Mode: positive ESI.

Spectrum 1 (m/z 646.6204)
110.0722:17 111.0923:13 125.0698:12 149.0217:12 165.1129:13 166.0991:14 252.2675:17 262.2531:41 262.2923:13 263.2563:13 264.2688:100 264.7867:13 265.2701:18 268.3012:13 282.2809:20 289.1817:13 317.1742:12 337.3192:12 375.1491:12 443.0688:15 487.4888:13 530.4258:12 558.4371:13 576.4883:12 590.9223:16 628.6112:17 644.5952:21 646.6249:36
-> Losses from the precursor: H2O to 628.6112. Fragments with one fitting formula: 111.0923 C6H11N2+. Observed at 10.2 min.

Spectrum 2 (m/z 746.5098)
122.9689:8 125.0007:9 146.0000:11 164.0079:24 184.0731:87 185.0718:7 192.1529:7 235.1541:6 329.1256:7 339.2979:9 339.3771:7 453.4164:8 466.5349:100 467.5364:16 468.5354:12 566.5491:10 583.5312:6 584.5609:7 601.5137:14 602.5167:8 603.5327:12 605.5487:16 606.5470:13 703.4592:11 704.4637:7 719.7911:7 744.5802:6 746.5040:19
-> Best ion formula, uncertain: C41H74NNaO7P+. Observed at 10.3 min.
Annotated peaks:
746.5040 = precursor
704.4637 = C38H68NNaO7P+ (C3H6 lost)
606.5470 = C38H72NO4+ (C3H2NaO3P lost)
602.5167 = C38H68NO4+ (C3H6NaO3P lost)
566.5491 = C36H72NO3+ (C5H2NaO4P lost)
466.5349 = C32H68N+
164.0079 = C2H8NNaO4P+
146.0000 = C4H5NO3P+
122.9689 = C3NaO4+

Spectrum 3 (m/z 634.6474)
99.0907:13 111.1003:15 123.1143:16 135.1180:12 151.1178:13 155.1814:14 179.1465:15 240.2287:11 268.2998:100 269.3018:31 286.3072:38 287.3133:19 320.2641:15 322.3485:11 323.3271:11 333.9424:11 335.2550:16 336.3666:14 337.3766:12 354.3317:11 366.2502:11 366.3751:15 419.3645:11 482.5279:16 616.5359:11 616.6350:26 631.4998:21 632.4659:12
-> Ion formula C42H84NO2+; adduct and structure open. Some main peaks are unassigned, so the spectrum may be mixed. Observed at 10.8 min.

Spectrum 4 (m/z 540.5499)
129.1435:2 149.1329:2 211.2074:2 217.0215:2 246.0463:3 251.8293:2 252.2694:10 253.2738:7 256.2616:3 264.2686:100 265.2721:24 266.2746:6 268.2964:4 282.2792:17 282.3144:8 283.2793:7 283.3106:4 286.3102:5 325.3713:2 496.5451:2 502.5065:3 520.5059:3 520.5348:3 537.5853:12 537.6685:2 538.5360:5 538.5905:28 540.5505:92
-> Candidate ion formulas, none certain: C38H70N+ (score 0.28, explains 33%). Observed at 11.3 min.

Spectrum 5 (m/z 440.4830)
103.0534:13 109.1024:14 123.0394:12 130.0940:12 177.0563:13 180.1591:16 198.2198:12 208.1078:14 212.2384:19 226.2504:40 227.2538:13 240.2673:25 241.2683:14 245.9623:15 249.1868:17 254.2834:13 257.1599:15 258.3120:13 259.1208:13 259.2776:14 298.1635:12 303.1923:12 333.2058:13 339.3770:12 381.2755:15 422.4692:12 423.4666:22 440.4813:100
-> Best ion formula, uncertain: C29H62NO+. Some main peaks are unassigned, so the spectrum may be mixed. Observed at 12.0 min.

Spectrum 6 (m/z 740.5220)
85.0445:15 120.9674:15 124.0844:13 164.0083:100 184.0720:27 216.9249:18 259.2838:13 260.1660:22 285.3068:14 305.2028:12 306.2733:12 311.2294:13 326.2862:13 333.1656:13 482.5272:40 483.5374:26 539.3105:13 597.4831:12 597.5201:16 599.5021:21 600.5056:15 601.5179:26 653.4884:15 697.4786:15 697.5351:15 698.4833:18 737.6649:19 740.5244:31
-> Best ion formula, uncertain: C41H75NO8P+. Observed at 12.4 min.

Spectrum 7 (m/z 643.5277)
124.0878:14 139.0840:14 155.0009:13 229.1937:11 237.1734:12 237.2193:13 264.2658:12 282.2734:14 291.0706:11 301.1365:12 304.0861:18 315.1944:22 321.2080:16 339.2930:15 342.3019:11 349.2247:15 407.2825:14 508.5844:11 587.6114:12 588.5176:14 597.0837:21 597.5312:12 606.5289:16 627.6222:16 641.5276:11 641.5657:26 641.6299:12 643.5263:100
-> Best ion formula, uncertain: C39H72NaO5+. This ion alone may not settle the call. Some main peaks are unassigned, so the spectrum may be mixed. Observed at 12.5 min.

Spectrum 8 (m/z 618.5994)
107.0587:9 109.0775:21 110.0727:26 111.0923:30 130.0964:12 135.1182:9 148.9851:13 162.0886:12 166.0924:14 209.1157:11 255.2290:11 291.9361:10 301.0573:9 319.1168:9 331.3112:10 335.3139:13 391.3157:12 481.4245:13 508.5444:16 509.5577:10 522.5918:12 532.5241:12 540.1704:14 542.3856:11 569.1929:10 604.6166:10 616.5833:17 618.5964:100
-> Fragments with one fitting formula: 130.0964 C5H12N3O+, 111.0923 C6H11N2+. Observed at 12.7 min.

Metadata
Source given for the study: Pseudomonas aeruginosa group
Acquired on: maXis
Health: cystic fibrosis
Setting: pH 7
Material: sputum culture in artificial CF medium
Dataset: WinCF pH Experiments
Keywords: cystic fibrosis
Accession: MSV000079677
